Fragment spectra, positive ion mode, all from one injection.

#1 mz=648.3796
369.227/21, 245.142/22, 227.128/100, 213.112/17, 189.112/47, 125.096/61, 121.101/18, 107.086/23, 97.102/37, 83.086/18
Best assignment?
By mass alone: 121.101 C9H13+, 107.086 C8H11+, 97.102 C7H13+, 83.086 C6H11+. Elutes at 291 s.

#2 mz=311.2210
293.211/100 <C18H29O3+>, 275.205/37, 166.956/92, 155.107/37 <C9H15O2+>, 151.112/42 <C10H15O+>, 139.112/36 <C9H15O+>, 109.101/38 <C8H13+>, 100.022/39, 99.081/39 <C6H11O+>, 95.086/42 <C7H11+>
Best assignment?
Tentative composition C18H31O4+. Confidence 0.59. Elutes at 250 s.

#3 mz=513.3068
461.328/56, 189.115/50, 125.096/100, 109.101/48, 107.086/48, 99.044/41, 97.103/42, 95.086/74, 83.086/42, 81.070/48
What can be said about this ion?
By mass alone: 109.101 C8H13+, 107.086 C8H11+, 99.044 C5H7O2+, 95.086 C7H11+, 83.086 C6H11+, 81.070 C6H9+. Elutes at 289 s.

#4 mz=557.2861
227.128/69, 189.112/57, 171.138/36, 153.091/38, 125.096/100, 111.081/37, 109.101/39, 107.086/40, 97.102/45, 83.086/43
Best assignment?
By mass alone: 111.081 C7H11O+, 109.101 C8H13+, 107.086 C8H11+, 97.102 C7H13+, 83.086 C6H11+. Candidate ion formulas, none certain: C30H41N2O8+, score 0.31. Elutes at 276 s.

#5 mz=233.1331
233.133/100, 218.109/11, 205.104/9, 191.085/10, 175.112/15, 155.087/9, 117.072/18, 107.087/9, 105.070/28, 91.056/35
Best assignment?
Composition C18H17+; not identified further. Elutes at 229 s.

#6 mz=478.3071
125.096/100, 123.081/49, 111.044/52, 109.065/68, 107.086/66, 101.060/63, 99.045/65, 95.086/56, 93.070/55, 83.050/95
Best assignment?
Candidate ion formulas, none certain: C27H45NO4P+, score 0.74; C29H40N3O3+, score 0.11. Top candidate: [M+H]+ of C27H44NO4P. Under C27H45NO4P+: main product ions: 109.065 C7H9O+, 107.086 C8H11+, 95.086 C7H11+, 93.070 C7H9+, 83.050 C5H7O+. Elutes at 235 s.

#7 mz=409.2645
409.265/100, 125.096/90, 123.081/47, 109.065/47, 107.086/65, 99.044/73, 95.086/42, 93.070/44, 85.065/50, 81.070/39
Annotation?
By mass alone: 109.065 C7H9O+, 107.086 C8H11+, 99.044 C5H7O2+, 95.086 C7H11+, 93.070 C7H9+, 85.065 C5H9O+, 81.070 C6H9+. Elutes at 236 s.

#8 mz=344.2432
293.210/54, 291.195/100 <C18H27O3+>, 167.106/52 <C10H15O2+>, 137.060/60 <C8H9O2+>, 125.096/62, 121.101/58 <C9H13+>, 109.101/72 <C8H13+>, 107.086/92 <C8H11+>, 95.086/82 <C7H11+>, 93.070/66 <C7H9+>
Best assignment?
Tentative composition C18H34NO5+. Confidence 0.81. Elutes at 249 s.

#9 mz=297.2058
185.117/6 <C10H17O3+>, 139.075/16 <C8H11O2+>, 133.065/7 <C9H9O+>, 126.100/10, 125.096/100, 111.081/12 <C7H11O+>, 109.065/8 <C7H9O+>, 107.051/6, 95.086/6 <C7H11+>, 81.071/5 <C6H9+>
What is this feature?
Tentative composition C17H29O4+. Confidence 0.81. Elutes at 225 s.

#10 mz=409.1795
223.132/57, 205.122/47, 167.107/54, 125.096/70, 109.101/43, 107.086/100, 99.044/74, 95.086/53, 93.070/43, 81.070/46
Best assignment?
Candidate ion formulas, none certain: C28H25O3+, score 0.70. Under C28H25O3+: fragments: 205.122 C13H17O2+, 167.107 C10H15O2+, 109.101 C8H13+, 107.086 C8H11+, 99.044 C5H7O2+, 95.086 C7H11+, 93.070 C7H9+, 81.070 C6H9+. Elutes at 280 s.

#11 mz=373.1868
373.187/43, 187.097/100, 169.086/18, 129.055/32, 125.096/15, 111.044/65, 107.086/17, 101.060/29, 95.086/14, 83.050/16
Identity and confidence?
The ion at 187.097 would be the monomer if this is a proton-bound dimer. By mass alone: 129.055 C6H9O3+, 111.044 C6H7O2+, 107.086 C8H11+, 101.060 C5H9O2+, 95.086 C7H11+, 83.050 C5H7O+. Candidate ion formulas, none certain: C19H25N4O4+, score 0.42; C18H29O8+, score 0.28. Elutes at 270 s.

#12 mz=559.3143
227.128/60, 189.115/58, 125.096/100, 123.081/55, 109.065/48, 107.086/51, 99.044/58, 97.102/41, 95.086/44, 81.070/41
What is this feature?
By mass alone: 109.065 C7H9O+, 107.086 C8H11+, 99.044 C5H7O2+, 97.102 C7H13+, 95.086 C7H11+, 81.070 C6H9+. Elutes at 272 s.

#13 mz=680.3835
475.253/33 <C23H39O10+>, 457.242/22 <C23H37O9+>, 415.233/33 <C21H35O8+>, 245.138/24 <C12H21O5+>, 227.128/100 <C12H19O4+>, 189.112/79 <C9H17O4+>, 125.096/72, 121.102/20 <C9H13+>, 107.086/24 <C8H11+>, 97.102/37 <C7H13+>
Annotation?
Tentative composition C32H58NO14+. Elutes at 270 s.

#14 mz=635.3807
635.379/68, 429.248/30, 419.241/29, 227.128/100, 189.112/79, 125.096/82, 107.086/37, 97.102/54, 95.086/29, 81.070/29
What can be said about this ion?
By mass alone: 107.086 C8H11+, 97.102 C7H13+, 95.086 C7H11+, 81.070 C6H9+. Elutes at 290 s.

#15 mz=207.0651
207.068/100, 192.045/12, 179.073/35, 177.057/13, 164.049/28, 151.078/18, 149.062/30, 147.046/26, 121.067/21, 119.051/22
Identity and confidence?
Unassigned. Elutes at 241 s.

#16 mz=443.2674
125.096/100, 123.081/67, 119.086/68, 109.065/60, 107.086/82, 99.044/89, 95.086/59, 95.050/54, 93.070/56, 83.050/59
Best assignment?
By mass alone: 119.086 C9H11+, 109.065 C7H9O+, 107.086 C8H11+, 99.044 C5H7O2+, 95.086 C7H11+, 95.050 C6H7O+, 93.070 C7H9+, 83.050 C5H7O+. Elutes at 238 s.

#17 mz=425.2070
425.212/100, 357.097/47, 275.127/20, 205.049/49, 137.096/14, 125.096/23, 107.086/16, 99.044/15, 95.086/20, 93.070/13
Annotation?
By mass alone: 107.086 C8H11+, 99.044 C5H7O2+, 95.086 C7H11+, 93.070 C7H9+. Elutes at 247 s.

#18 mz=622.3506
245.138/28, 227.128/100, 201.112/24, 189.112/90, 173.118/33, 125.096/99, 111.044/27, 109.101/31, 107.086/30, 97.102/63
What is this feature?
By mass alone: 173.118 C9H17O3+, 111.044 C6H7O2+, 109.101 C8H13+, 107.086 C8H11+, 97.102 C7H13+. Elutes at 275 s.

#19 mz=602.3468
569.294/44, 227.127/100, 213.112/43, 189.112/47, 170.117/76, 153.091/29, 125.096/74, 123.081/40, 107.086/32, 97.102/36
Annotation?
By mass alone: 107.086 C8H11+, 97.102 C7H13+. Elutes at 277 s.

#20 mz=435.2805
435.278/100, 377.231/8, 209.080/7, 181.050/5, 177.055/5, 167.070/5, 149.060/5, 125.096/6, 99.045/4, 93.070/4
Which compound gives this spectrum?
By mass alone: 99.045 C5H7O2+, 93.070 C7H9+. Elutes at 235 s.

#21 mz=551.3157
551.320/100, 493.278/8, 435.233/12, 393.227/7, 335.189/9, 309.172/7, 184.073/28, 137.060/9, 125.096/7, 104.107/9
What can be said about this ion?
By mass alone: 104.107 C5H14NO+. Elutes at 225 s.

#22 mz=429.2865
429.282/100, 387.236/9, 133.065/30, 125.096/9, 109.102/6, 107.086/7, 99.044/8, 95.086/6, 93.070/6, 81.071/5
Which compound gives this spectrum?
By mass alone: 109.102 C8H13+, 107.086 C8H11+, 99.044 C5H7O2+, 95.086 C7H11+, 93.070 C7H9+, 81.071 C6H9+. Candidate ion formulas, none certain: C23H41O7+, score 0.27. Elutes at 274 s.

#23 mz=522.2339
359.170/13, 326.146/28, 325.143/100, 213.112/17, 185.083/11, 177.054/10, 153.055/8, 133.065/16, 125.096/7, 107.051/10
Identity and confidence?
Unknown. Elutes at 223 s.

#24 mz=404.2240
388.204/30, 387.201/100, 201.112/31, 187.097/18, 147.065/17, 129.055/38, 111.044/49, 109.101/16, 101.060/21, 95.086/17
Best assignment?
By mass alone: 129.055 C6H9O3+, 111.044 C6H7O2+, 109.101 C8H13+, 101.060 C5H9O2+, 95.086 C7H11+. Candidate ion formulas, none certain: C17H35NNaO8+, score 0.09. Elutes at 281 s.

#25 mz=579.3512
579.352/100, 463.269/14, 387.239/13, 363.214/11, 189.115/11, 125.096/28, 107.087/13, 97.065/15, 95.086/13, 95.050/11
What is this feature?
By mass alone: 97.065 C6H9O+, 95.086 C7H11+, 95.050 C6H7O+. Elutes at 254 s.

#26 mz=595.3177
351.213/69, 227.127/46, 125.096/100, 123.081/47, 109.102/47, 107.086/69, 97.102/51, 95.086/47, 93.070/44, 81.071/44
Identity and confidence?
By mass alone: 109.102 C8H13+, 107.086 C8H11+, 97.102 C7H13+, 95.086 C7H11+, 93.070 C7H9+, 81.071 C6H9+. Elutes at 285 s.

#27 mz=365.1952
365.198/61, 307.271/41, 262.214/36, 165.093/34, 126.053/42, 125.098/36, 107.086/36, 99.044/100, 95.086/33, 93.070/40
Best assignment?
By mass alone: 107.086 C8H11+, 99.044 C5H7O2+, 95.086 C7H11+, 93.070 C7H9+. Elutes at 256 s.

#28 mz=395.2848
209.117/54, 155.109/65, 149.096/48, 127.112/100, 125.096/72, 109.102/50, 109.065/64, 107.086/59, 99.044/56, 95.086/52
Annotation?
By mass alone: 149.096 C10H13O+, 127.112 C8H15O+, 109.102 C8H13+, 109.065 C7H9O+, 107.086 C8H11+, 99.044 C5H7O2+, 95.086 C7H11+. Elutes at 224 s.

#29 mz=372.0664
174.992/34, 125.096/18, 111.081/15 <C7H11O+>, 107.086/15 <C8H11+>, 98.985/100, 97.102/16 <C7H13+>, 95.086/15 <C7H11+>, 93.070/14 <C7H9+>, 83.086/16 <C6H11+>, 81.071/16 <C6H9+>
Identity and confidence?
Tentative composition C11H26Cl3NO4P+. Confidence 0.54. Elutes at 280 s.

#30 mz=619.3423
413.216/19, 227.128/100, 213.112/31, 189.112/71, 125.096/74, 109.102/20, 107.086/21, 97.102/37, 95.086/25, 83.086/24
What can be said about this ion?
By mass alone: 109.102 C8H13+, 107.086 C8H11+, 97.102 C7H13+, 95.086 C7H11+, 83.086 C6H11+. Elutes at 272 s.

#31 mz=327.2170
163.148/33 <C12H19+>, 129.055/59 <C6H9O3+>, 111.044/100 <C6H7O2+>, 107.086/29 <C8H11+>, 101.060/86 <C5H9O2+>, 99.044/49 <C5H7O2+>, 98.985/70, 95.086/30 <C7H11+>, 93.070/30 <C7H9+>, 83.086/34 <C6H11+>
What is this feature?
Tentative composition C18H31O5+. Confidence 0.85. Elutes at 290 s.

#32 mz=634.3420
581.293/17 <C30H45O11+>, 415.232/28 <C21H35O8+>, 411.199/22, 245.138/20 <C12H21O5+>, 227.128/100 <C12H19O4+>, 189.112/43 <C9H17O4+>, 167.070/31 <C9H11O3+>, 139.075/38 <C8H11O2+>, 125.096/44, 97.102/24 <C7H13+>
Annotation?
Tentative composition C30H52NO13+. Confidence 0.69. Elutes at 270 s.

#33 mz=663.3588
475.253/25 <C23H39O10+>, 457.244/21 <C23H37O9+>, 415.232/28 <C21H35O8+>, 227.131/100, 189.112/80 <C9H17O4+>, 149.096/23 <C10H13O+>, 125.096/80, 121.101/20 <C9H13+>, 107.086/26 <C8H11+>, 97.102/53 <C7H13+>
Best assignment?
C32H55O14+; most likely C32H54O14 as [M+H]+. No structure assigned. Confidence 0.89. Elutes at 270 s.

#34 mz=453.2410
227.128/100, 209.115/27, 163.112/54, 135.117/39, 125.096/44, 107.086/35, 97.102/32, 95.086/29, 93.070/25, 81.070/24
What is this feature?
By mass alone: 163.112 C11H15O+, 135.117 C10H15+, 107.086 C8H11+, 97.102 C7H13+, 95.086 C7H11+, 93.070 C7H9+, 81.070 C6H9+. Elutes at 263 s.

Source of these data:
Species: Homo sapiens
MS platform: Q Exactive
Preparation in this study: Prewashed swabs wetted with 50% ethanol; extracts analyzed by data dependent LC-MS/MS on a Q Exactive.
This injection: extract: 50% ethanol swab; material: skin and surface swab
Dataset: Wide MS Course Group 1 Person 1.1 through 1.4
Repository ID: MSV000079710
